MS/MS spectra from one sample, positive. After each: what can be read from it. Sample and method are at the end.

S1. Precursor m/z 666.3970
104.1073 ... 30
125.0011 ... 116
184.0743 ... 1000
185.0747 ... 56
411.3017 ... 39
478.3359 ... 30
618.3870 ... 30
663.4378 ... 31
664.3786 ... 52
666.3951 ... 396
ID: A weak lead: PC 24:2;O3, C32H60NO11P, [M+H]+. It comes off at 8.7 min.
Fragment ions: 125.0011 C2H6O4P+ | 184.0743 C5H15NO4P+ | 666.3951 precursor

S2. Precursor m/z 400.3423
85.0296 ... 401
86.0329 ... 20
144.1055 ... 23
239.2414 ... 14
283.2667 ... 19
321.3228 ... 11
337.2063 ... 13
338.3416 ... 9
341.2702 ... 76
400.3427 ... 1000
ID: Composition C23H46NO4+; not identified further. Likely class: Fatty Acyls. This scan alone may not settle the call. It comes off at 8.8 min.
Fragment ions: 85.0296 C4H5O2+ | 341.2702 C20H37O4+ loss of C3H9N | 400.3427 precursor

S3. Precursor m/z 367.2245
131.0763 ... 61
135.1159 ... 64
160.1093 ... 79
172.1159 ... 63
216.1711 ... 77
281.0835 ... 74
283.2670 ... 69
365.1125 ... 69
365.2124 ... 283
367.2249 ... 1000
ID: Tentative composition C22H32NaO3+. It comes off at 8.7 min.

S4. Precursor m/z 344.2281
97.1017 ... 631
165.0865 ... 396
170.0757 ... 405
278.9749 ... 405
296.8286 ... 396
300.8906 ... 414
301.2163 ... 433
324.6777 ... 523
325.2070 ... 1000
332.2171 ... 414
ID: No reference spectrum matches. Formula: undetermined. It comes off at 8.8 min.

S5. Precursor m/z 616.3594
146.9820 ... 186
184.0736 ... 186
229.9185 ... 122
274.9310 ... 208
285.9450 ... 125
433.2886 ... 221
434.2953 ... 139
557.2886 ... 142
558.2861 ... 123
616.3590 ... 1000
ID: A weak lead: PC 21:1;O, C29H56NO9P, [M+Na]+. It comes off at 8.9 min.

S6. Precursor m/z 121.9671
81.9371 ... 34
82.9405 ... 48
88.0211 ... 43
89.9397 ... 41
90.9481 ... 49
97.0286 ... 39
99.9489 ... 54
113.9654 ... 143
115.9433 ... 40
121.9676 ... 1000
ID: Likely inorganic or metal-containing ion. It comes off at 8.7 min.

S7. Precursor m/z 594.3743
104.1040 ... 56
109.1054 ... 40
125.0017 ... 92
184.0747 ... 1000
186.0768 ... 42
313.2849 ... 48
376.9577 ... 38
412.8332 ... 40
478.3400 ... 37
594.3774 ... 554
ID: A weak lead: PC 21:1;O, C29H56NO9P, [M+H]+. It comes off at 8.8 min.
Fragment ions: 184.0747 C5H15NO4P+ | 594.3774 precursor

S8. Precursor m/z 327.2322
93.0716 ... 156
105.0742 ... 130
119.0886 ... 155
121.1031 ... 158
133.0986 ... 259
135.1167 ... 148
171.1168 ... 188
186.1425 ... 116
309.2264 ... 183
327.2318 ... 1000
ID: Composition C22H31O2+; not identified further. It comes off at 8.7 min.

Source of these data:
Source: Mus musculus
Mass spectrometer: maXis 4G
Study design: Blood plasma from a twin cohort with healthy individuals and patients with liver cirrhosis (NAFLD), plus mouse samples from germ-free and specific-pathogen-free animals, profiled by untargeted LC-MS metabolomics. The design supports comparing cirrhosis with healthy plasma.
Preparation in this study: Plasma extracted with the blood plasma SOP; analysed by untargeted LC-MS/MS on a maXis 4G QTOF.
Group: germ-free mouse
Title: Nobel twin study blood plasma
